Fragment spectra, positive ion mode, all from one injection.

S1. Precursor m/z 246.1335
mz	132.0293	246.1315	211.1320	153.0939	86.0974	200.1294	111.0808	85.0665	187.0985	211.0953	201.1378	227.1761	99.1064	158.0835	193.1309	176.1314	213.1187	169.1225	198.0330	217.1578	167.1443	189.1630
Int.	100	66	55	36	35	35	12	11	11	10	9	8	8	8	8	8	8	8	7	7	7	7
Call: Tentative composition C11H20NO5+. Likely class: Carboxylic acids and derivatives. Confidence 0.59. Eluted at 121 s.
Assigned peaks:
- 246.1315: C11H20NO5+ precursor
- 211.0953: C11H15O4+
- 200.1294: C10H18NO3+
- 169.1225: C10H17O2+
- 132.0293: C4H6NO4+
- 111.0808: C7H11O+
- 86.0974: C5H12N+

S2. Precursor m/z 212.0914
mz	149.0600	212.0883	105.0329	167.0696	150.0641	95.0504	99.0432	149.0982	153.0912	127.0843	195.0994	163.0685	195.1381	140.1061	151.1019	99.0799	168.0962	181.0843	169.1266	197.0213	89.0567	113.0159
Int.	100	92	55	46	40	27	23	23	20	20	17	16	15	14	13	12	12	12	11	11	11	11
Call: Mass differences fit CH3NO to 167.0696. Ranked ion formulas (unconfirmed): C10H14NO4+ (43% of fragment height). Eluted at 122 s.

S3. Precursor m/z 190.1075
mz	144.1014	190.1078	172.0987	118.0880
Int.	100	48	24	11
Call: Composition C8H16NO4+; not identified further. Likely class: Carboxylic acids and derivatives. This scan alone may not settle the call. Confidence 0.98. Eluted at 123 s.
Assigned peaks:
- 190.1078: C8H16NO4+ precursor
- 144.1014: C7H14NO2+

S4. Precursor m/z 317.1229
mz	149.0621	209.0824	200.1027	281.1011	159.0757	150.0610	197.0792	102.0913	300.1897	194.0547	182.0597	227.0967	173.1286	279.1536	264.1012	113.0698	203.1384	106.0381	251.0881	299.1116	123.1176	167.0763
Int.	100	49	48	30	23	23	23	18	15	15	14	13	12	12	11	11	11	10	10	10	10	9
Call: Tentative composition C14H21O8+. This scan alone may not settle the call. Much of the strong signal is not assigned to this ion. Eluted at 124 s.

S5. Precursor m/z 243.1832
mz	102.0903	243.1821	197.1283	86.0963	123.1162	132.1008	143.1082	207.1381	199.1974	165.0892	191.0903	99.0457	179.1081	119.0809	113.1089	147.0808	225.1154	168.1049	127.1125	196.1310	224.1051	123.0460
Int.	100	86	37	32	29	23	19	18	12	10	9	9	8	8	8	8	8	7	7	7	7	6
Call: Fragments with one fitting formula: 123.1162 C9H15+, 86.0963 C5H12N+. Commonly read as 86.0963 (leucine or isoleucine immonium), though other structures fit. Eluted at 125 s.

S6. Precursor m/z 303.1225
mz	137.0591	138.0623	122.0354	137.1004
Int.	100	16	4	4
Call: Likely formula C17H18O5 ([M+H]+, ion C17H19O5+). This scan alone may not settle the call. Confidence 0.78. Eluted at 129 s.
Assigned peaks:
- 137.0591: C8H9O2+

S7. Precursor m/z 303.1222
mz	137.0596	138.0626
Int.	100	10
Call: Likely formula C17H18O5 ([M+H]+, ion C17H19O5+). This scan alone may not settle the call. Confidence 0.76. Eluted at 130 s.
Assigned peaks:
- 137.0596: C8H9O2+

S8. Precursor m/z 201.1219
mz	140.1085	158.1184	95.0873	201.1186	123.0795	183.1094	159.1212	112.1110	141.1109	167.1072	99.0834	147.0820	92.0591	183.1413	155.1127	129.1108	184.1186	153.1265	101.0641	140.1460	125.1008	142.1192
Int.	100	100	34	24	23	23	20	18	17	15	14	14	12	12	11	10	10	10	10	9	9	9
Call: Composition C9H17N2O3+; not identified further. This scan alone may not settle the call. Eluted at 131 s.

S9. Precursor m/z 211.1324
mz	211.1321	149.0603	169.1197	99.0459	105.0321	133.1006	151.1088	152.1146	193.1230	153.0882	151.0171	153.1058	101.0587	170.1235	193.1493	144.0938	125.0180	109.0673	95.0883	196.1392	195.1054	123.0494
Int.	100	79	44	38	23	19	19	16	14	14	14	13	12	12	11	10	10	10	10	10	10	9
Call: Likely formula C12H18O3 ([M+H]+, ion C12H19O3+). Eluted at 132 s.

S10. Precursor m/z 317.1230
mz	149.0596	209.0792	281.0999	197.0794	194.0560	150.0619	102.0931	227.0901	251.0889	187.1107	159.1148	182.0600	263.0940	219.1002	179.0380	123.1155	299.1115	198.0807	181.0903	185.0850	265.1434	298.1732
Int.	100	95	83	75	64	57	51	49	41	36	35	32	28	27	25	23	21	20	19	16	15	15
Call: Likely formula C14H20O8 ([M+H]+, ion C14H21O8+). Confidence 0.85. Eluted at 133 s.
Assigned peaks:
- 299.1115: C14H19O7+
- 281.0999: C14H17O6+
- 227.0901: C11H15O5+
- 219.1002: C13H15O3+
- 209.0792: C11H13O4+
- 197.0794: C10H13O4+
- 194.0560: C10H10O4+•
- 187.1107: C13H15O+
- 149.0596: C9H9O2+
- 123.1155: C9H15+

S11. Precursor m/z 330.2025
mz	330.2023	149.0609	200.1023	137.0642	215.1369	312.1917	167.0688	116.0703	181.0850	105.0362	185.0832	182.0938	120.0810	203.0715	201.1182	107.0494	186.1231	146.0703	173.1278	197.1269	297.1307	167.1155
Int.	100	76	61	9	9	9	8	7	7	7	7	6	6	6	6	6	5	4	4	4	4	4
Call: Tentative composition C18H29NNaO3+. This scan alone may not settle the call. Eluted at 134 s.

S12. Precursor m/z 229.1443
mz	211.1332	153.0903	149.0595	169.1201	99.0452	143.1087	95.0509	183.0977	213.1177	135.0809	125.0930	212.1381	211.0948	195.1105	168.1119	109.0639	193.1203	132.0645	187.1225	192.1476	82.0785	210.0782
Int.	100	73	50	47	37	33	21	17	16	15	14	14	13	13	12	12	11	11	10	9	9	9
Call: Composition C12H21O4+; not identified further. This scan alone may not settle the call. Confidence 0.92. Eluted at 135 s.
Assigned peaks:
- 211.1332: C12H19O3+
- 153.0903: C9H13O2+
- 149.0595: C9H9O2+
- 135.0809: C9H11O+
- 109.0639: C7H9O+
- 99.0452: C5H7O2+

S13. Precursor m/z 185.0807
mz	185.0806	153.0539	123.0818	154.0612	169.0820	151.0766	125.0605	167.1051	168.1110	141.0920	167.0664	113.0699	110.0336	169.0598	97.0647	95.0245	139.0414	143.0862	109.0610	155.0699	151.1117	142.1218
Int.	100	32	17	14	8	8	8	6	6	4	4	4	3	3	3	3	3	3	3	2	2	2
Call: Likely formula C9H12O4 ([M+H]+, ion C9H13O4+). Confidence 0.89. Eluted at 138 s.
Structure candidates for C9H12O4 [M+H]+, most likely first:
- 3,4,5-Trimethoxyphenol, COc1cc(O)cc(OC)c1OC, p=7%
- COC(=O)C1=C(O)C(C)C=C(O)C1, p=4%
- methyl 2-ethyl-5-methyl-4-oxofuran-3-carboxylate, CCC1=C(C(=O)OC)C(=O)C(C)O1, p=4%
- not listed, p=85%
Assigned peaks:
- 185.0806: C9H13O4+ precursor
- 155.0699: C8H11O3+
- 154.0612: C8H10O3+•
- 153.0539: C8H9O3+
- 141.0920: C8H13O2+
- 125.0605: C7H9O2+
- 97.0647: C6H9O+

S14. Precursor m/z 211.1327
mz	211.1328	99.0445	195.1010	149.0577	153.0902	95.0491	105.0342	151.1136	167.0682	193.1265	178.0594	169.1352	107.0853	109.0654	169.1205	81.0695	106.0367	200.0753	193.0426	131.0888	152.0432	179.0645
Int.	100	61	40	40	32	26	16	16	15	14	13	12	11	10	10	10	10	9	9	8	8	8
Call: Composition C12H19O3+; not identified further. Eluted at 138 s.

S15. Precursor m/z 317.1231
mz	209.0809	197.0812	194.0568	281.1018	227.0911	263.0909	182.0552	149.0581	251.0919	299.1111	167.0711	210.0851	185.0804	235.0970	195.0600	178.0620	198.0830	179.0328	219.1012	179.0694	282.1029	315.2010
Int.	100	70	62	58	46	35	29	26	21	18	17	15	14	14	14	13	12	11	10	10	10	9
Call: Likely formula C14H20O8 ([M+H]+, ion C14H21O8+). Confidence 0.87. Eluted at 139 s.
Assigned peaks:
- 299.1111: C14H19O7+
- 281.1018: C14H17O6+
- 263.0909: C14H15O5+
- 251.0919: C13H15O5+
- 235.0970: C13H15O4+
- 227.0911: C11H15O5+
- 219.1012: C13H15O3+
- 209.0809: C11H13O4+
- 197.0812: C10H13O4+
- 194.0568: C10H10O4+•
- 185.0804: C9H13O4+
- 179.0694: C10H11O3+
- 178.0620: C10H10O3+•
- 167.0711: C9H11O3+

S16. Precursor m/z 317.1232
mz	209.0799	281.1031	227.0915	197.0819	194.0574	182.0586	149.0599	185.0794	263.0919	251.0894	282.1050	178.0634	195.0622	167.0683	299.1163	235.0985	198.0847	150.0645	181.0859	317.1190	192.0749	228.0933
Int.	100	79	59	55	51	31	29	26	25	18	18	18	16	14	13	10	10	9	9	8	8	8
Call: Likely formula C14H20O8 ([M+H]+, ion C14H21O8+). Confidence 0.87. Eluted at 141 s.
Assigned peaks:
- 317.1190: C14H21O8+ precursor
- 281.1031: C14H17O6+
- 263.0919: C14H15O5+
- 251.0894: C13H15O5+
- 227.0915: C11H15O5+
- 209.0799: C11H13O4+
- 197.0819: C10H13O4+
- 194.0574: C10H10O4+•
- 185.0794: C9H13O4+
- 182.0586: C9H10O4+•
- 181.0859: C10H13O3+
- 178.0634: C10H10O3+•
- 149.0599: C9H9O2+

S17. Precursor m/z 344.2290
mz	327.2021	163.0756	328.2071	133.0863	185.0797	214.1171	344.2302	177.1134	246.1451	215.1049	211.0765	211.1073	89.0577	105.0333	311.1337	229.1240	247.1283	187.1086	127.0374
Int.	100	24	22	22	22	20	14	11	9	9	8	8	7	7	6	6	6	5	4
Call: [M+NH4]+ of C14H30O8, probably heptaethylene glycol, OCCOCCOCCOCCOCCOCCOCCO. This scan alone may not settle the call. Confidence 0.79. Eluted at 142 s.
Structure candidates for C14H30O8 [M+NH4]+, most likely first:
- heptaethylene glycol, OCCOCCOCCOCCOCCOCCOCCO, p=79%
- not listed, p=21%
Assigned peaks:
- 344.2302: C14H34NO8+ precursor
- 327.2021: C14H31O8+
- 185.0797: C9H13O4+
- 177.1134: C11H15NO+•
- 163.0756: C10H11O2+
- 133.0863: C6H13O3+ (*CCOCCOCCO)
- 105.0333: C7H5O+

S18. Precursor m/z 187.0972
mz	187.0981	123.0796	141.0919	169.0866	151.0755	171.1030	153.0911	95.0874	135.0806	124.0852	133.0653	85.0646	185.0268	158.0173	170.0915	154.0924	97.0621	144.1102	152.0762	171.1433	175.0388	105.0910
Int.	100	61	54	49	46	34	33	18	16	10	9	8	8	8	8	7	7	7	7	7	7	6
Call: Mass differences fit H2O to 169.0866, 2 H2O to 151.0755, CH2O2 to 141.0919, 3 H2O to 133.0653. Ranked ion formulas (unconfirmed): C9H15O4+ (54% of fragment height). The first would be C9H14O4 as [M+H]+. Assuming C9H15O4+: main product ions: 169.0866 C9H13O3+, 151.0755 C9H11O2+, 141.0919 C8H13O2+, 133.0653 C9H9O+, 123.0796 C8H11O+, 105.0910 C5H13O2+, 85.0646 C5H9O+. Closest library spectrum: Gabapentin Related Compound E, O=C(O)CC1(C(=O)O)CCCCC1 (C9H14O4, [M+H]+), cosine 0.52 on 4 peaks; too weak to name it. Eluted at 143 s.

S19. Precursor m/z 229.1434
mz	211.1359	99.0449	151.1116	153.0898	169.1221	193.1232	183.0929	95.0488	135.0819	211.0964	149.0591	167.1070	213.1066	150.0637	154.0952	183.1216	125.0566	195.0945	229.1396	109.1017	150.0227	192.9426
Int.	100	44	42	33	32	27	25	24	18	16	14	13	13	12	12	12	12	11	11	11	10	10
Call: Tentative composition C12H21O4+. Eluted at 143 s.

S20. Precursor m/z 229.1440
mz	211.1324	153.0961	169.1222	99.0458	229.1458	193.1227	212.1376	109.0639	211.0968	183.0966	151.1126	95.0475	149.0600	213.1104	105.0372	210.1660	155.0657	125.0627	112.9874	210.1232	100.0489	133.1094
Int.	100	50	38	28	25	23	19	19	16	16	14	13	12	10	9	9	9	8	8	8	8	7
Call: Composition C12H21O4+; not identified further. This scan alone may not settle the call. Confidence 0.95. Eluted at 144 s.
Assigned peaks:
- 229.1458: C12H21O4+ precursor
- 213.1104: C11H17O4+
- 211.1324: C12H19O3+
- 193.1227: C12H17O2+
- 169.1222: C10H17O2+
- 151.1126: C10H15O+
- 149.0600: C9H9O2+
- 109.0639: C7H9O+

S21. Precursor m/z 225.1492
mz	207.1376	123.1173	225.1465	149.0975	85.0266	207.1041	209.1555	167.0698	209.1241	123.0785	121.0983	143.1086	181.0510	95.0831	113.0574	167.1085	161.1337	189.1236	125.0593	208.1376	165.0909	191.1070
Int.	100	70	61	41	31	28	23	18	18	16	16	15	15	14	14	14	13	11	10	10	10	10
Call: Composition C13H21O3+; not identified further. This scan alone may not settle the call. Eluted at 145 s.

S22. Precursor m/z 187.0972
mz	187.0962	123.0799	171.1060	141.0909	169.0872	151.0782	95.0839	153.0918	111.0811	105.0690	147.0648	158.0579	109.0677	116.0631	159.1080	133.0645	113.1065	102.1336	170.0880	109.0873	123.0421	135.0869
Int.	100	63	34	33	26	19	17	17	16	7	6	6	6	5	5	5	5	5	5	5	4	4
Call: Likely formula C9H14O4 ([M+H]+, ion C9H15O4+). This scan alone may not settle the call. Confidence 0.85. Eluted at 145 s.
Assigned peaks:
- 187.0962: C9H15O4+ precursor
- 147.0648: C6H11O4+
- 141.0909: C8H13O2+
- 133.0645: C9H9O+
- 123.0799: C8H11O+
- 111.0811: C7H11O+
- 105.0690: C8H9+

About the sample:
Study organism: Homo sapiens
MS platform: maXis
Preparation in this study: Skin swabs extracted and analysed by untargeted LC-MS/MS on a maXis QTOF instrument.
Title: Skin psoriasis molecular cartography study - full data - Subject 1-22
